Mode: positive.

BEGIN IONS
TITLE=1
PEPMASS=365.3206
211.148 999 C16H19+
283.242 559 C21H31+ (C6H10 lost)
170.109 531 C13H14+•
252.186 507 C19H24+•
155.085 466 C12H11+
169.101 437 C13H13+
171.117 402 C13H15+
365.319 337 C27H41+ precursor
196.125 335 C15H16+•
184.125 331 C14H16+•
309.256 261
197.132 260 C15H17+
183.116 249 C14H15+
237.164 231 C18H21+
210.140 223 C16H18+•
297.259 220
212.152 206
143.086 163 C11H11+
145.102 146 C11H13+
129.072 146
284.245 131
323.275 128
END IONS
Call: Best ion formula, uncertain: C27H41+. It comes off at 422 s.
Possible structures (probability): Cc1cc2c(c3c1C(C(C)CCCC(C)C)CC3)CCC1CC(O)CCC21C as [M+H-H2O]+ 9% | Cc1c2c(cc3c1CCC1(C)C3CCC1C(C)CCCC(C)C)C=CCC2 as [M+H]+ 5% | other 86%

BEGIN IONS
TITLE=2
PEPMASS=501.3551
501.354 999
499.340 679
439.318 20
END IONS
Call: Composition C29H50NaO5+; not identified further. This ion alone may not settle the call. It comes off at 434 s.

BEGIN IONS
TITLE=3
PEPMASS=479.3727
165.091 999 C10H13O2+
205.121 157
191.107 123 C12H15O2+
149.097 123 C10H13O+
177.089 112
166.094 98
163.111 90 C11H15O+
443.349 80
109.102 61 C8H13+
137.098 60
95.087 45
151.075 38
415.326 37
444.358 34
219.136 30
231.135 30
192.110 30
177.130 27
203.104 27
137.133 27
81.070 26
163.074 24
END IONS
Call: C29H51O5+; most likely C29H50O5 as [M+H]+. No structure assigned. Likely class: Prenol lipids. This scan alone may not settle the call. It comes off at 460 s.
Possible structures for C29H50O5 [M+H]+ (probability): Cc1c(C)c2c(c(C)c1O)CCC(C)(CCCC(C)CCCC(C)(O)CCC(O)C(C)(C)O)O2 26% | Cc1c(C)c2c(c(C)c1O)CCC(C)(CCCC(CO)CCCC(CO)CCCC(C)CO)O2 8% | CCC(O)C(O)CCC(C)(O)CCCC(C)CCCC1(C)CCc2c(C)c(O)c(C)c(C)c2O1 7% | other 59%

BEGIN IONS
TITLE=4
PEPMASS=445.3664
165.091 999 C10H13O2+
205.123 177 C13H17O2+
191.107 122 C12H15O2+
149.095 107
166.095 102
177.089 85
231.136 85
427.360 78
219.137 73
203.106 61 C13H15O2+
187.110 54
189.127 51 C13H17O+
175.112 50 C12H15O+
163.114 48
179.109 46
232.143 43
139.074 40
137.095 40
428.369 40
190.097 35
247.167 32
345.280 30
END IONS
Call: Composition C29H49O3+; not identified further. Likely class: Prenol lipids. This scan alone may not settle the call. It comes off at 511 s.

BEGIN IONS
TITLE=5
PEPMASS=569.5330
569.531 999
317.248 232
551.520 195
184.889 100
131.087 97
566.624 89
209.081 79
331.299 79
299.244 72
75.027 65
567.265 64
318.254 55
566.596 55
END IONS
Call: Likely inorganic or metal-containing ion. This scan alone may not settle the call. It comes off at 521 s.

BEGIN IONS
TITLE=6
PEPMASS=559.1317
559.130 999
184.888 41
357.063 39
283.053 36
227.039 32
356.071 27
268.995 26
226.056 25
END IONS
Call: Likely siloxane background ion. This scan alone may not settle the call. It comes off at 522 s.

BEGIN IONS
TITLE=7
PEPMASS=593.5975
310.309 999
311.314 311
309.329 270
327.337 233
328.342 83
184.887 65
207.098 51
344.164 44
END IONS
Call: Best ion formula, uncertain: C38H77N2O2+. This spectrum alone may not be enough to confirm it. It comes off at 571 s.

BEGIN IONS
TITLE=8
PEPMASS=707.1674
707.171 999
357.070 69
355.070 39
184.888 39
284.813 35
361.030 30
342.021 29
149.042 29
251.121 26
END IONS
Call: Likely siloxane background ion. This scan alone may not settle the call. It comes off at 581 s.

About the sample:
Organism or sample type: Acinonyx jubatus
Mass spectrometer: maXis
Preparation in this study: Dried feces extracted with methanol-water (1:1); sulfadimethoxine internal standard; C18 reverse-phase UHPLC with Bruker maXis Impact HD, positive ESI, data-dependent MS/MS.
Sample: time: revert; method: C18 positive ESI maXis; material: feces; health: healthy
Dataset: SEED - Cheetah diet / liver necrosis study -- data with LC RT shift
